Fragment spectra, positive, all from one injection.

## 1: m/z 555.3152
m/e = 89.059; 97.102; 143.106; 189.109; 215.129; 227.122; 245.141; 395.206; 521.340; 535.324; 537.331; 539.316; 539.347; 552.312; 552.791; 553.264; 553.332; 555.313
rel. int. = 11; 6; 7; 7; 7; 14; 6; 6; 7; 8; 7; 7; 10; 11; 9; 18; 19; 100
Best ion formula, uncertain: C27H48NaO10+. This ion alone may not settle the call. RT 4.7 min.

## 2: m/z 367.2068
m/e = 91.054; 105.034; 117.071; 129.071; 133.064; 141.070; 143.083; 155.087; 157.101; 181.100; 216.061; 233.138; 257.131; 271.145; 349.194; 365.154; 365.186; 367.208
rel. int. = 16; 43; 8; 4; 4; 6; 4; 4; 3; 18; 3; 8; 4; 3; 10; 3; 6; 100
Fragments with one fitting formula: 157.101 C12H13+, 141.070 C11H9+, 91.054 C7H7+. Commonly read as 91.054 (benzyl or tropylium), though other structures fit. RT 4.7 min.

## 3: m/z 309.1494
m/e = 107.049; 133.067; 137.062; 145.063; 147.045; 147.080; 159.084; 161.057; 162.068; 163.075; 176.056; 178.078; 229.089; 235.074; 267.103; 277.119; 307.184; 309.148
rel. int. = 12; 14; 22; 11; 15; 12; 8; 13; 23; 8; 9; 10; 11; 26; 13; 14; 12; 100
The ion is C20H21O3+. A better scan would help confirm this. RT 4.6 min.

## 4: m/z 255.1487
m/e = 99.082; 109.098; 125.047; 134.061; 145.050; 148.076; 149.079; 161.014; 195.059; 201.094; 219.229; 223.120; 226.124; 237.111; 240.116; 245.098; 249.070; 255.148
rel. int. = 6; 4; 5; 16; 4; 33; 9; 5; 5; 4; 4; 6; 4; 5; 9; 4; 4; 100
Best ion formula, uncertain: C16H19N2O+. RT 4.5 min.

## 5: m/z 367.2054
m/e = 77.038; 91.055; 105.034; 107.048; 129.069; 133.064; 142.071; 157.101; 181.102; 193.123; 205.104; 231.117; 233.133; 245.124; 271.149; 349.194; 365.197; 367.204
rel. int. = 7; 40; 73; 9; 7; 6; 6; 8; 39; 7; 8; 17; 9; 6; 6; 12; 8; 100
Precursor loses H2O to 349.194. Fragments with one fitting formula: 157.101 C12H13+, 91.055 C7H7+, 77.038 C6H5+. Commonly read as 91.055 (benzyl or tropylium), though other structures fit. RT 4.6 min.

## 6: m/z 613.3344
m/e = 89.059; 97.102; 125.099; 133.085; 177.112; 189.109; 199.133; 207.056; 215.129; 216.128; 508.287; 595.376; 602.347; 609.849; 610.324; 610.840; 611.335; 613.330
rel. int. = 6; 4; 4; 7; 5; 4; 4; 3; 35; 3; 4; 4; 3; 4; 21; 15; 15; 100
Fragments with one fitting formula: 89.059 C4H9O2+. Commonly read as 89.059 (polyethylene glycol unit), though other structures fit. RT 4.6 min.

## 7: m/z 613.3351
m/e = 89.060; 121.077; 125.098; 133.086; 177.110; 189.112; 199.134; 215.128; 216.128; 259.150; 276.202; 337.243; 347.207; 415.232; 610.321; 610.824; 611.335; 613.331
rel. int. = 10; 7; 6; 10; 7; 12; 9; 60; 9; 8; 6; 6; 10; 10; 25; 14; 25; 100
Fragments with one fitting formula: 133.086 C6H13O3+, 89.060 C4H9O2+. Commonly read as 133.086 (polyethylene glycol unit), 89.060 (polyethylene glycol unit), though other structures fit. RT 4.6 min.

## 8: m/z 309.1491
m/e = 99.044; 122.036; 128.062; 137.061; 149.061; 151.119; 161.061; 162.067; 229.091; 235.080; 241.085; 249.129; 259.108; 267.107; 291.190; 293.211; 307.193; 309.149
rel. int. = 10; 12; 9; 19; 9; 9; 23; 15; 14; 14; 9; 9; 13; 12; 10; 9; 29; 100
Best ion formula, uncertain: C20H21O3+. A better scan would help confirm this. RT 4.6 min.

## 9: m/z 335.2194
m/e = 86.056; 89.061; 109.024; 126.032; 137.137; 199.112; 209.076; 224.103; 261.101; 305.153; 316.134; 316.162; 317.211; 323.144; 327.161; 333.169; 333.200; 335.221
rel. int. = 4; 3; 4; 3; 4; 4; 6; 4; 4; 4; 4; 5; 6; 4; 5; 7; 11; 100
No confident match or formula. RT 4.7 min.

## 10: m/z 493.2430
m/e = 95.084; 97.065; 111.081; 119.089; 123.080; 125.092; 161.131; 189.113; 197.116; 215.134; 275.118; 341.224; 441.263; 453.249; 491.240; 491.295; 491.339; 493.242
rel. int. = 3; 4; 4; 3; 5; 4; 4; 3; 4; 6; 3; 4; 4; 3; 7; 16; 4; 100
Fragments with one fitting formula: 111.081 C7H11O+, 97.065 C6H9O+. RT 4.6 min.

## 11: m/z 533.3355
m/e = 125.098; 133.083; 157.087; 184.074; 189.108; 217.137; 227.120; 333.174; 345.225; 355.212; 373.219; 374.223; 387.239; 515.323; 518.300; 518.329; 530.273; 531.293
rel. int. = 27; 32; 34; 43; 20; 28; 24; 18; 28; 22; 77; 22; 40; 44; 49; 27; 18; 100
Precursor loses H2O to 515.323. RT 4.7 min.

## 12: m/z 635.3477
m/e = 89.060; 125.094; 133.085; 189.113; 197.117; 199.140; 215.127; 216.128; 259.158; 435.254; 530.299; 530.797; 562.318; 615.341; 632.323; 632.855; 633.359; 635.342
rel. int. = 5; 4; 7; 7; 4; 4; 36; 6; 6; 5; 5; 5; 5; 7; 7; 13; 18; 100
Precursor loses HF to 615.341. Fragments with one fitting formula: 89.060 C4H9O2+. Commonly read as 89.060 (polyethylene glycol unit), though other structures fit. RT 4.6 min.

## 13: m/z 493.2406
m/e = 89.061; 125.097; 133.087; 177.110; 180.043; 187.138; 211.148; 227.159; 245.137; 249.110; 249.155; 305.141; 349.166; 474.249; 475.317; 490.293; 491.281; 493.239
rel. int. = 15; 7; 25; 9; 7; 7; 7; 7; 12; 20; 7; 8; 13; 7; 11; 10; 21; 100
Best ion formula, uncertain: C24H38NaO9+. This ion alone may not settle the call. RT 4.5 min.

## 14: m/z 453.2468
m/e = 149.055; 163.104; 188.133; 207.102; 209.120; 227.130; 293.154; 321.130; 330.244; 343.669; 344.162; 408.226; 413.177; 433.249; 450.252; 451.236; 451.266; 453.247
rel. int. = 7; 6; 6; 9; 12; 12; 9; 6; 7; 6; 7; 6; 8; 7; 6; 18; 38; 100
Precursor loses CH3NO to 408.226. RT 4.5 min.

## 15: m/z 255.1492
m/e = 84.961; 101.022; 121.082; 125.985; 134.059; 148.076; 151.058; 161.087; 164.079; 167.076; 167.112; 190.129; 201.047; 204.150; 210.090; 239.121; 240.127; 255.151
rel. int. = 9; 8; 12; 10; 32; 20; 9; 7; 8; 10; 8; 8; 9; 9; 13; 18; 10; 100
Precursor loses C2H7N to 210.090. RT 4.5 min.

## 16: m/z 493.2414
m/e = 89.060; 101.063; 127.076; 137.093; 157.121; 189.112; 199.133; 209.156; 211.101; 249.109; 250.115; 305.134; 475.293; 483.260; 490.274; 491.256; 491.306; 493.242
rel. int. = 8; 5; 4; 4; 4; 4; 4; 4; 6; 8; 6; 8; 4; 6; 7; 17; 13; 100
Best ion formula, uncertain: C24H38NaO9+. This ion alone may not settle the call. RT 4.5 min.

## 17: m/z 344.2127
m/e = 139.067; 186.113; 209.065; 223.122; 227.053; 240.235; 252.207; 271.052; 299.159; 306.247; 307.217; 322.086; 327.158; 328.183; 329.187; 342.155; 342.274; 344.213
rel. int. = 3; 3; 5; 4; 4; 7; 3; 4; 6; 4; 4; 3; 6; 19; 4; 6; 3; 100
Best ion formula, uncertain: C23H26N3+. RT 4.5 min.

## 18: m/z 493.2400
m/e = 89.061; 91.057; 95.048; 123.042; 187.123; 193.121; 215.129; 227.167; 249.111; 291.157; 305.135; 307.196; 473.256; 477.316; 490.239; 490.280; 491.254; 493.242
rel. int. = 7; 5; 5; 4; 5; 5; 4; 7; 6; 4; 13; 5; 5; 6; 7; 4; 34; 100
Best ion formula, uncertain: C24H38NaO9+. This ion alone may not settle the call. RT 4.5 min.

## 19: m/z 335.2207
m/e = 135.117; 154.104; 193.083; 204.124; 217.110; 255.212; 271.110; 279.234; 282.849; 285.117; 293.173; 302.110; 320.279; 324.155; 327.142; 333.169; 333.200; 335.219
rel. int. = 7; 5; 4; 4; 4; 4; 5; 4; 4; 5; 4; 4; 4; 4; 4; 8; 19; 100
Best ion formula, uncertain: C18H32NaO4+. A better scan would help confirm this. RT 4.7 min.

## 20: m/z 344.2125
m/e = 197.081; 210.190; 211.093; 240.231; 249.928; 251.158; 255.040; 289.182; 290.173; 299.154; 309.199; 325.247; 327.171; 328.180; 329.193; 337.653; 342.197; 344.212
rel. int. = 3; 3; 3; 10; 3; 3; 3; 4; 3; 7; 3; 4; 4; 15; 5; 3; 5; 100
Tentatively Methyl violet 2B free base, CN(C)c1ccc(C(=C2C=CC(=N)C=C2)c2ccc(N(C)C)cc2)cc1 (C23H25N3, [M+H]+). RT 4.5 min.

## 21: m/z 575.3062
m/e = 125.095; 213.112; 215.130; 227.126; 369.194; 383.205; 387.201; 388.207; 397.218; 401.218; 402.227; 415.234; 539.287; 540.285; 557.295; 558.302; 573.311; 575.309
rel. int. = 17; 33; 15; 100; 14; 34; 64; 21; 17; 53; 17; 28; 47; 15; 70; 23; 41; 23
The ion is C28H47O12+. Likely class: Glycerolipids. (p = 0.98). RT 4.7 min.
Peak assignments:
  125.095 C8H13O+
  213.112 C11H17O4+
  383.205 C20H31O7+
  387.201 C19H31O8+
  401.218 C20H33O8+
  539.287 C28H43O10+ (2 H2O lost)
  557.295 C28H45O11+ (H2O lost)
  558.302 C28H46O11+•
  575.309 C28H47O12+ precursor

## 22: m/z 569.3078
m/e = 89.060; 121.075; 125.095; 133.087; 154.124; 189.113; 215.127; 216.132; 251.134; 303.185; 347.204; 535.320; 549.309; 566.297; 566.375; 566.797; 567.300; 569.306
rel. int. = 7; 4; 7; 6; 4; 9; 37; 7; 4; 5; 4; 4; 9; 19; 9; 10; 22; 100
Precursor loses H2S to 535.320. Fragments with one fitting formula: 89.060 C4H9O2+. Commonly read as 89.060 (polyethylene glycol unit), though other structures fit. RT 4.6 min.

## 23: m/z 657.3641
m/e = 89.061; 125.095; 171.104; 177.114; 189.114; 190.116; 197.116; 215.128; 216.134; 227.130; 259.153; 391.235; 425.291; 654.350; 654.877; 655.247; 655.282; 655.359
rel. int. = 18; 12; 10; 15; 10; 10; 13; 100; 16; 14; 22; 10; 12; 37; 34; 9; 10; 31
Best ion formula, uncertain: C35H54NaO10+. A better scan would help confirm this. RT 4.6 min.

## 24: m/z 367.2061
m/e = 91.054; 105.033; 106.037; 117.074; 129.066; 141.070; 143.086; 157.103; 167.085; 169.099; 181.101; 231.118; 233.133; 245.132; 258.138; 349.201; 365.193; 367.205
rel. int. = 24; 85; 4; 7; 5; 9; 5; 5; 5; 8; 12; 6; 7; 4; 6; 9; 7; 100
Fragments with one fitting formula: 143.086 C11H11+, 141.070 C11H9+, 91.054 C7H7+. Commonly read as 91.054 (benzyl or tropylium), though other structures fit. RT 4.6 min.

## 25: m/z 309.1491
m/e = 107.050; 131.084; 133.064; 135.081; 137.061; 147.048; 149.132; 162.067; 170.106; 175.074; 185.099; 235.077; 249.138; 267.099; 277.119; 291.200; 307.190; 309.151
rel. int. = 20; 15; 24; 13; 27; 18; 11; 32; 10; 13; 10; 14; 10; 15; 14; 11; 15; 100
Fragments with one fitting formula: 135.081 C9H11O+. RT 4.6 min.
